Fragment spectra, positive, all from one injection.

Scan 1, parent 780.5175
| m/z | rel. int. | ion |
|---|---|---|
| 133.086 | 100 |  |
| 444.286 | 73 |  |
| 129.090 | 49 | C7H13O2+ |
| 182.123 | 41 |  |
| 131.088 | 39 |  |
| 191.127 | 32 |  |
| 411.297 | 30 |  |
| 185.128 | 28 | C9H17N2O2+ |
| 177.110 | 27 |  |
| 357.141 | 25 |  |
| 117.089 | 25 |  |
| 341.307 | 25 |  |
| 103.074 | 24 | C5H11O2+ |
| 699.126 | 24 |  |
| 225.158 | 23 | C12H21N2O2+ |
| 227.174 | 22 | C12H23N2O2+ |
| 369.289 | 19 |  |
| 595.866 | 19 |  |
| 99.080 | 19 | C6H11O+ |
| 278.050 | 19 |  |
| 437.306 | 19 |  |
| 452.206 | 19 |  |
Assignment: [M+H]+ of C39H69N7O9; a weak lead is Taxlllaid E, CC(C)CC(=O)NC1C(=O)NC(C)C(=O)NC(CC(C)C)C(=O)NC(CC(C)C)C(=O)NC(CC(C)C)C(=O)NC(CC(C)C)C(=O)NC(C)C(=O)OC1C or something close to it. A better scan would help confirm this. Elutes at 584 s.
Candidates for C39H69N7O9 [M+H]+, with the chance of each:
- Taxlllaid E, CC(C)CC(=O)NC1C(=O)NC(C)C(=O)NC(CC(C)C)C(=O)NC(CC(C)C)C(=O)NC(CC(C)C)C(=O)NC(CC(C)C)C(=O)NC(C)C(=O)OC1C 0.52
- CCCC(=O)NC1C(=O)NC(C)C(=O)NC(C)(CC(C)C)C(=O)NC(CC(C)C)C(=O)NC(CC(C)C)C(=O)NC(CC(C)C)C(=O)NC(C)C(=O)OC1C 0.04
- not listed 0.44

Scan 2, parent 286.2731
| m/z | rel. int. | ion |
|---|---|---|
| 95.083 | 100 | C7H11+ |
| 269.249 | 46 |  |
| 268.261 | 37 | C17H34NO+ |
| 109.100 | 31 | C8H13+ |
| 97.098 | 17 |  |
| 111.117 | 14 | C8H15+ |
| 226.250 | 13 | C15H32N+ |
| 284.293 | 10 |  |
| 123.116 | 10 | C9H15+ |
| 270.248 | 9 |  |
| 98.059 | 9 | C5H8NO+ |
| 227.202 | 9 |  |
| 216.097 | 8 |  |
| 158.967 | 8 |  |
| 131.060 | 7 |  |
| 143.968 | 7 |  |
| 98.102 | 6 |  |
| 170.085 | 6 |  |
| 240.224 | 6 |  |
| 169.884 | 6 |  |
| 243.981 | 6 |  |
| 259.988 | 6 |  |
Assignment: C17H36NO2+; most likely C17H35NO2 as [M+H]+. No structure assigned. Elutes at 656 s.

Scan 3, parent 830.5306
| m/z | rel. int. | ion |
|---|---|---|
| 830.535 | 100 | C41H73N7NaO9+ (precursor) |
| 267.170 | 45 |  |
| 380.255 | 31 |  |
| 493.337 | 25 |  |
| 606.421 | 18 |  |
| 494.342 | 17 |  |
| 381.258 | 16 |  |
| 268.174 | 12 |  |
| 607.424 | 8 |  |
| 759.498 | 8 |  |
| 720.508 | 7 |  |
| 719.509 | 7 |  |
| 227.175 | 5 |  |
| 495.341 | 4 |  |
| 382.259 | 4 |  |
| 146.093 | 3 |  |
| 352.258 | 3 |  |
| 760.504 | 3 |  |
| 721.514 | 3 |  |
| 196.135 | 3 |  |
| 269.175 | 2 |  |
| 199.179 | 2 | C11H23N2O+ |
Assignment: C41H73N7NaO9+; most likely C41H73N7O9 as [M+Na]+. No structure assigned. This ion alone may not settle the call. Elutes at 580 s.

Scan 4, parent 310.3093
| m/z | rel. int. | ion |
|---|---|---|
| 97.100 | 100 | C7H13+ |
| 111.080 | 83 | C7H11O+ |
| 114.090 | 69 | C6H12NO+ |
| 109.101 | 59 | C8H13+ |
| 95.084 | 56 | C7H11+ |
| 121.100 | 50 | C9H13+ |
| 107.965 | 48 |  |
| 163.149 | 47 |  |
| 128.105 | 40 | C7H14NO+ |
| 139.111 | 39 | C9H15O+ |
| 310.309 | 39 | C20H40NO+ (precursor) |
| 149.132 | 36 | C11H17+ |
| 111.114 | 32 |  |
| 142.120 | 27 | C8H16NO+ |
| 100.073 | 25 | C5H10NO+ |
| 135.119 | 25 |  |
| 107.083 | 24 | C8H11+ |
| 125.096 | 23 | C8H13O+ |
| 96.087 | 21 |  |
| 110.102 | 21 |  |
| 170.151 | 18 | C10H20NO+ |
| 207.210 | 17 | C15H27+ |
Assignment: Best ion formula, uncertain: C20H40NO+. Elutes at 803 s.

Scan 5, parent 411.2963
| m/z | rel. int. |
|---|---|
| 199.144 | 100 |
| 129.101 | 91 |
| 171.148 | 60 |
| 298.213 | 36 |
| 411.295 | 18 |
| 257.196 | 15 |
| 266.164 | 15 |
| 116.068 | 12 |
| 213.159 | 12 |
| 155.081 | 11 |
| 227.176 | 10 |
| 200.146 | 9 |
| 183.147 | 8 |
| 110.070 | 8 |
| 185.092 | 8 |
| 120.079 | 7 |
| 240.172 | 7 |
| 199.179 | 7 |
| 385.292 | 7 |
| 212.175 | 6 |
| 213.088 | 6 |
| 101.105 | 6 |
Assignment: Small ions: 116.068 C5H10NO2+, 101.105 C5H13N2+. Tentative formulas, best first: C26H39N2O2+ (score 0.12, explains 93%). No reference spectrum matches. Elutes at 398 s.

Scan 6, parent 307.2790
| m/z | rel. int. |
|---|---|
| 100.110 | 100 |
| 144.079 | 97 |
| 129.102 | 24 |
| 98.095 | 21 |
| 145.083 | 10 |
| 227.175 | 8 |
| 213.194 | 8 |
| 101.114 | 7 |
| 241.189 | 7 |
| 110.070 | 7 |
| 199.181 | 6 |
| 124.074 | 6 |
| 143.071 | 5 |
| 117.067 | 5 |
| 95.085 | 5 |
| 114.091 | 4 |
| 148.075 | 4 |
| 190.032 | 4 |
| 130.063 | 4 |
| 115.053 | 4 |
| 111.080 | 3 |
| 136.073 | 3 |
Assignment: Small ions: 100.110 C6H14N+, 98.095 C6H12N+. No confident formula. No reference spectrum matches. Elutes at 444 s.

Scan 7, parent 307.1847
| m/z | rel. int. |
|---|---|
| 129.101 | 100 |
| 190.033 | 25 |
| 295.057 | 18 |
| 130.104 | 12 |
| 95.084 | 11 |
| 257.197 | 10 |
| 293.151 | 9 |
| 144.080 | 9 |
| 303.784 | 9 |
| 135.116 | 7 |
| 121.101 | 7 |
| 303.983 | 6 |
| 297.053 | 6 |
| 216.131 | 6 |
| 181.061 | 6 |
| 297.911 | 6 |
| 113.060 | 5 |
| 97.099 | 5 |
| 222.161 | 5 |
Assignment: Small ions: 121.101 C9H13+, 113.060 C6H9O2+, 97.099 C7H13+. Tentative formulas, best first: C13H27N2O6+ (score 0.15, explains 46%). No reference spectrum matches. Elutes at 460 s.

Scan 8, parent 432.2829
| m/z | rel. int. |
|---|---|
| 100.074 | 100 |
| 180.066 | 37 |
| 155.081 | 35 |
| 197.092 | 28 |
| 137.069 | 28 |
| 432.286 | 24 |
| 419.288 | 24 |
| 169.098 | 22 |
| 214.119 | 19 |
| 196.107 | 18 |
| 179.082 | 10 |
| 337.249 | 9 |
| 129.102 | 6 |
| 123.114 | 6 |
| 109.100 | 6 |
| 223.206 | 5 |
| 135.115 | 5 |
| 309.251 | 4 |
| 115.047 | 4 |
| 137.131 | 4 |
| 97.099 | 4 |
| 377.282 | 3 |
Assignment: Tentative formulas, best first: C24H38N3O4+ (score 0.15, explains 85%). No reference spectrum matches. Elutes at 591 s.

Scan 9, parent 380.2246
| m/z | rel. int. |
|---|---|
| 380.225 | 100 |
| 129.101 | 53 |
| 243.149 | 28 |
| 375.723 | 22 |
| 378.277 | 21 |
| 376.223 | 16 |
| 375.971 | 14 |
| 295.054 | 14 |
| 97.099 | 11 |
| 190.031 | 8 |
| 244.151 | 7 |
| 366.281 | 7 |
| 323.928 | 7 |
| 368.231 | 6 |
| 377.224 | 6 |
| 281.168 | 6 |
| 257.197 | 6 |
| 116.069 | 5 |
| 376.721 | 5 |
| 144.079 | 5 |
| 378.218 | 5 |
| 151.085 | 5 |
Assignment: Small ions: 116.069 C5H10NO2+, 97.099 C7H13+. No confident formula. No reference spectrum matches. Elutes at 443 s.

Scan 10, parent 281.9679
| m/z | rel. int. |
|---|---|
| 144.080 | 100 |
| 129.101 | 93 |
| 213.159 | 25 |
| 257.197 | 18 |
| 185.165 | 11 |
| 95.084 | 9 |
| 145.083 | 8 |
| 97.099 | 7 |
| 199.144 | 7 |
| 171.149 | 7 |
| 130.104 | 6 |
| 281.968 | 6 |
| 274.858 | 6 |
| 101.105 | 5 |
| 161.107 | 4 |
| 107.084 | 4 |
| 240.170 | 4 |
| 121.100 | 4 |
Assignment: No confident formula. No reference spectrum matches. Elutes at 385 s.

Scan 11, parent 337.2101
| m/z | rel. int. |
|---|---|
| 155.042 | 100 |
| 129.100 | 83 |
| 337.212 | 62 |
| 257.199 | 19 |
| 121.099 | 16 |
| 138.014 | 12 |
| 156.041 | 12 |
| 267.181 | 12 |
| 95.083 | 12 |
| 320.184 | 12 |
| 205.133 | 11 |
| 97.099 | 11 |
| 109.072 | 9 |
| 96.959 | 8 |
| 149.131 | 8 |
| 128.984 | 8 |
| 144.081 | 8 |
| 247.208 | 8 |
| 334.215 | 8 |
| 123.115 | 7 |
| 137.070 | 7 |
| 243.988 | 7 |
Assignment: Neutral losses: NH3 to 320.184. Tentative formulas, best first: C18H29N2O4+ (score 0.85, explains 69%). Top candidate: [M+H]+ of C18H28N2O4. If C18H29N2O4+: main product ions: 320.184 C18H26NO4+, 257.199 C17H25N2+, 205.133 C12H17N2O+, 155.042 C6H7N2O3+, 149.131 C11H17+, 144.081 C10H10N+, 137.070 C7H9N2O+, 129.100 C6H13N2O+, 123.115 C9H15+, 121.099 C9H13+, 97.099 C7H13+. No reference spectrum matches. Elutes at 515 s.

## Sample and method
Sample origin: Xenorhabdus
Acquired on: impact
Preparation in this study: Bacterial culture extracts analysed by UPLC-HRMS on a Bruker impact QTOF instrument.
Study: Xenorhabdus Photorhabdus GoetheUni
Accession: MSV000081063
